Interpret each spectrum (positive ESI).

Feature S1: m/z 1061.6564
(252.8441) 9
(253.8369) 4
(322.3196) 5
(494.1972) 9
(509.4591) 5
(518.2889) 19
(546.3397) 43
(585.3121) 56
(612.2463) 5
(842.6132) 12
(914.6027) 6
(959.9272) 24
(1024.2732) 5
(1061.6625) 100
The ion is C52H100N2NaO14P2+. Another ion of the same compound would help confirm this. Retention time: 12.2 min.

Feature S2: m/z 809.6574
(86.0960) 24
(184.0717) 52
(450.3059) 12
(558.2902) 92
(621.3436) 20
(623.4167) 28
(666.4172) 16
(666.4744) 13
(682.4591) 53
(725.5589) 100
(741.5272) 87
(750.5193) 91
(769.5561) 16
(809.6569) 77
Tentative composition C47H90N2O6P+. This scan alone may not settle the call. Retention time: 10.8 min.

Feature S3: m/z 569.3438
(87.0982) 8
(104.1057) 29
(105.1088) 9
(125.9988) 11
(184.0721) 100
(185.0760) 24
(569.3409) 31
Probably LPC 22:6, C30H50NO7P, as [M+H]+. The selected precursor is its M+1 isotope peak. (p = 0.79). Retention time: 10.6 min.

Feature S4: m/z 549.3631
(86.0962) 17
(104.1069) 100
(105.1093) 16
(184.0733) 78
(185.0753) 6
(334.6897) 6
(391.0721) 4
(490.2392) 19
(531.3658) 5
Fragments with one fitting formula: 104.1069 C5H14NO+, 86.0962 C5H12N+. Retention time: 12.1 min.

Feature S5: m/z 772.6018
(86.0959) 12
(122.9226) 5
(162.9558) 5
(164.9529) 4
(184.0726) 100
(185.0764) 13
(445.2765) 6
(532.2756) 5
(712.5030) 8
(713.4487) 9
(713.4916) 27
Tentative composition C43H84N2O7P+. The selected precursor is its M+1 isotope peak. (p = 0.69). Retention time: 10.6 min.

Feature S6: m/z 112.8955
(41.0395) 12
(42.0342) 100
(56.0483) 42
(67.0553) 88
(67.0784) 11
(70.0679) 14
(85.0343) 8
No annotation. Retention time: 14.7 min.

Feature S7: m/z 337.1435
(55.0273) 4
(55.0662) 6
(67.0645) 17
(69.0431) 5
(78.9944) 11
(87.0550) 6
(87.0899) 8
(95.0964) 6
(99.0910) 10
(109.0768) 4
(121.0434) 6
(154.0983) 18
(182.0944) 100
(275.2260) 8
Fragments with one fitting formula: 99.0910 C5H11N2+, 87.0550 C3H7N2O+. Retention time: 13.4 min.

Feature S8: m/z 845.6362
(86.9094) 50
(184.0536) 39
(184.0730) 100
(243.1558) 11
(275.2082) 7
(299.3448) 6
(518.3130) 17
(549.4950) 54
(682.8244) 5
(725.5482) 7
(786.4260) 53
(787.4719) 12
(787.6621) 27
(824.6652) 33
A weak lead: PC 38:3;O, C46H86NO9P, [M+NH4]+. (p = 0.65). Retention time: 9.6 min.
Fragment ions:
  184.0730 C5H15NO4P+
  299.3448 C19H43N2+

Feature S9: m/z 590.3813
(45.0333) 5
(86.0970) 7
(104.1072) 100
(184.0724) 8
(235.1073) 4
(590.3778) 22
Probably PC 22:2, C30H56NO8P, as [M+H]+. (p = 0.84). Retention time: 12.4 min.
Fragment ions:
  45.0333 C2H5O+
  86.0970 C5H12N+
  104.1072 C5H14NO+
  184.0724 C5H15NO4P+
  235.1073 C10H20O4P+
  590.3778 precursor

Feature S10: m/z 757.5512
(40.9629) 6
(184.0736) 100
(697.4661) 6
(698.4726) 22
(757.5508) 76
Tentative composition C41H78N2O8P+. Class: Glycerophospholipids. (p = 0.72). Retention time: 10.9 min.
Fragment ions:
  184.0736 C5H15NO4P+
  698.4726 C38H69NO8P+ loss of C3H9N
  757.5508 precursor

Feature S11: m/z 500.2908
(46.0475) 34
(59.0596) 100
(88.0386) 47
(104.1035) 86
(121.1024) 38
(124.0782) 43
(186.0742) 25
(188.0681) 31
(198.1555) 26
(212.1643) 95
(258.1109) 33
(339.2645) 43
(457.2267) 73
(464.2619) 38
Fragments with one fitting formula: 121.1024 C9H13+, 88.0386 C3H6NO2+, 59.0596 C2H7N2+. Retention time: 9.4 min.

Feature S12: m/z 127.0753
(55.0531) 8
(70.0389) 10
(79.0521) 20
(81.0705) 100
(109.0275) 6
Ion C7H11O2+, likely [M+H]+ of C7H10O2; structure open. (p = 0.86). Retention time: 13.8 min.
Fragment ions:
  55.0531 C4H7+ loss of C3H4O2
  81.0705 C6H9+ loss of CH2O2

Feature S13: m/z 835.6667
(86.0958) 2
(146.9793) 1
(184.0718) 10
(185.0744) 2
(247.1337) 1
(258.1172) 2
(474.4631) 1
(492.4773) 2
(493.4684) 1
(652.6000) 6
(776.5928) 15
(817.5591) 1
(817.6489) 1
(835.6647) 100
Probably SM 42:2;O2, C47H93N2O6P, as [M+Na]+. (p = 0.89). Retention time: 9.0 min.
Fragment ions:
  86.0958 C5H12N+
  776.5928 C44H84NNaO6P+ loss of C3H9N
  817.6489 C47H91N2NaO5P+ loss of H2O
  835.6647 precursor

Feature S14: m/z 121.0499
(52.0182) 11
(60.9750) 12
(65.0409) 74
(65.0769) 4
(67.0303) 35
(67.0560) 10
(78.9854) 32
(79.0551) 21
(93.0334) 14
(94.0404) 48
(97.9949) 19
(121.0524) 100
Tentative composition C5H5N4+. This spectrum alone may not be enough to confirm it. Retention time: 13.4 min.

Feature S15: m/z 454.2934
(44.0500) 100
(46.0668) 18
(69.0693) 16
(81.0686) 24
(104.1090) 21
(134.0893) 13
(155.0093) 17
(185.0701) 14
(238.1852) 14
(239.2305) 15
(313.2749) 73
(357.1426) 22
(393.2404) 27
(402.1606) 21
Tentative composition C21H45NO7P+. Class: Glycerophospholipids. (p = 0.58). Retention time: 9.1 min.
Fragment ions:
  44.0500 C2H6N+
  46.0668 C2H8N+
  69.0693 C5H9+
  81.0686 C6H9+
  155.0093 C3H8O5P+
  313.2749 C19H37O3+
  393.2404 C19H38O6P+ loss of C2H7NO

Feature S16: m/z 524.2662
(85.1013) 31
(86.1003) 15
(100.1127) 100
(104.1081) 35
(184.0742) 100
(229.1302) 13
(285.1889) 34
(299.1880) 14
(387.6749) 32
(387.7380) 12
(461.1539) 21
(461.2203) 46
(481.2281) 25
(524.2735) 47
Fragments with one fitting formula: 104.1081 C5H14NO+, 100.1127 C6H14N+, 85.1013 C6H13+. Retention time: 14.5 min.

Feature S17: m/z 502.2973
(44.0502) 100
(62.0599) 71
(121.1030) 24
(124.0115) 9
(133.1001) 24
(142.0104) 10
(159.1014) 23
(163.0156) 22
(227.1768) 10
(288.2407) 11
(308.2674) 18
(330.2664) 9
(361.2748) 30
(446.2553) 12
Fragments with one fitting formula: 62.0599 C2H8NO+, 44.0502 C2H6N+. Retention time: 9.8 min.

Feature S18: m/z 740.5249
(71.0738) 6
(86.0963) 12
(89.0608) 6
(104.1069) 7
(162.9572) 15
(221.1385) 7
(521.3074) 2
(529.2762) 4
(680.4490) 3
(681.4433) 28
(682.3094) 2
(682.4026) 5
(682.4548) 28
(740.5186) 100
Fragments with one fitting formula: 104.1069 C5H14NO+, 89.0608 C4H9O2+, 86.0963 C5H12N+. Retention time: 10.2 min.

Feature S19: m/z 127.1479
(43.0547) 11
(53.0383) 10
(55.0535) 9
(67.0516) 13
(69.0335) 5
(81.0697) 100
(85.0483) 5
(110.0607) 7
The ion is C9H19+. Some main peaks are unassigned, so the spectrum may be mixed. Retention time: 14.7 min.

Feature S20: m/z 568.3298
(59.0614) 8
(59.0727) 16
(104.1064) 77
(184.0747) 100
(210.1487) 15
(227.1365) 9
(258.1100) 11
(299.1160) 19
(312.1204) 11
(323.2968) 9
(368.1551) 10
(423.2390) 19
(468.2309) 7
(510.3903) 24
Fragments with one fitting formula: 104.1064 C5H14NO+, 59.0614 C2H7N2+. Retention time: 13.1 min.

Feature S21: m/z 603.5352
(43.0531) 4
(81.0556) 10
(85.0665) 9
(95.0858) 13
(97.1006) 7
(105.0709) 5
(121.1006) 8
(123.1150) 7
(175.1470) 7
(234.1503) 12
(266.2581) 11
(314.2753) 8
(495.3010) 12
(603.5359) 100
Tentative composition C39H71O4+. Retention time: 14.3 min.

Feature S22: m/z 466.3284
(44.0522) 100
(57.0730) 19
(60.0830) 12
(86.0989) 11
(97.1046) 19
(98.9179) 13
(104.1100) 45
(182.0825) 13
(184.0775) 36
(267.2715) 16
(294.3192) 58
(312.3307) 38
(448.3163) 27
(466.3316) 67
Tentative composition C23H49NO6P+. Retention time: 13.3 min.

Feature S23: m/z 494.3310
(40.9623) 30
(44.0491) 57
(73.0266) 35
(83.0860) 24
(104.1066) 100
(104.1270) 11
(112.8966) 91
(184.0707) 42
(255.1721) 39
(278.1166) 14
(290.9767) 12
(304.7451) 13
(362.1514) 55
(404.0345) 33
Fragments with one fitting formula: 104.1066 C5H14NO+, 83.0860 C6H11+, 44.0491 C2H6N+. Retention time: 14.5 min.

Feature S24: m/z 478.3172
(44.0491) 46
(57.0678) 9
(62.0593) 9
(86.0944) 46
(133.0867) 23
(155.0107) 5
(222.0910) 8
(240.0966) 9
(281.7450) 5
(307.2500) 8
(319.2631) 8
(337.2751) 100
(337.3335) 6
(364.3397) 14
Fragments with one fitting formula: 62.0593 C2H8NO+, 44.0491 C2H6N+. Retention time: 12.2 min.

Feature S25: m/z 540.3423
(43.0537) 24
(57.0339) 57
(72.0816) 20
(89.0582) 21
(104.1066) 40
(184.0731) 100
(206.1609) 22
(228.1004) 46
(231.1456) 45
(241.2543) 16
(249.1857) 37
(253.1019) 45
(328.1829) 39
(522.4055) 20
Fragments with one fitting formula: 104.1066 C5H14NO+, 89.0582 C4H9O2+, 72.0816 C4H10N+, 57.0339 C3H5O+, 43.0537 C3H7+. Retention time: 9.1 min.

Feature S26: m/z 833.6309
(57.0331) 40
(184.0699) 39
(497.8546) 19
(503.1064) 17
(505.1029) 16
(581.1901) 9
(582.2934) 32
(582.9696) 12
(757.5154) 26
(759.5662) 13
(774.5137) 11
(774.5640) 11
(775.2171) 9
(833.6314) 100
Losses from the precursor: C3H9N to 774.5640. Fragments with one fitting formula: 57.0331 C3H5O+. Retention time: 10.3 min.

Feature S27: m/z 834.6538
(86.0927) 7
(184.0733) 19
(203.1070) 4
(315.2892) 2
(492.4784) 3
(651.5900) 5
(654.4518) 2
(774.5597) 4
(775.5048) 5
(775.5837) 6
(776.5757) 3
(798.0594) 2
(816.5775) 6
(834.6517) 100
Losses from the precursor: C3H9N to 775.5837. Retention time: 9.0 min.

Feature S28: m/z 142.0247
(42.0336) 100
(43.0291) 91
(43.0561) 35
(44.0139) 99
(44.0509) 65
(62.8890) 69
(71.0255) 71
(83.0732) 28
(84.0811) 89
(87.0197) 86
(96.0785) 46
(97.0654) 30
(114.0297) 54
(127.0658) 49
Tentative composition C4H4N3O3+. (p = 0.61). Retention time: 13.2 min.
Fragment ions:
  42.0336 C2H4N+ loss of C2N2O3
  44.0139 CH2NO+ loss of C3H2N2O2
  71.0255 C2H3N2O+ loss of C2HNO2
  87.0197 C2H3N2O2+ loss of C2HNO
  114.0297 C3H4N3O2+ loss of CO

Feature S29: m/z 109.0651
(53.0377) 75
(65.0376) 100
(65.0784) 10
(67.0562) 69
Ion C7H9O+, likely [M+H]+ of C7H8O; structure open. (p = 0.88). Retention time: 9.7 min.
Fragment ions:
  53.0377 C4H5+ loss of C3H4O
  65.0376 C5H5+ loss of C2H4O
Structure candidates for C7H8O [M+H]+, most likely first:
  Cc1cccc(O)c1, p=0.34
  hepta-1,4,6-trien-1-one, C=CC=CCC=C=O, p=0.10
  p-cresol, Cc1ccc(O)cc1, p=0.06
  none of these, p=0.50

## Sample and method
Sample origin: Homo sapiens
MS platform: 6545 Q-TOF LC/MS
Sample metadata: dose: 10 uL injection; gradient duration: 120 min
Dataset: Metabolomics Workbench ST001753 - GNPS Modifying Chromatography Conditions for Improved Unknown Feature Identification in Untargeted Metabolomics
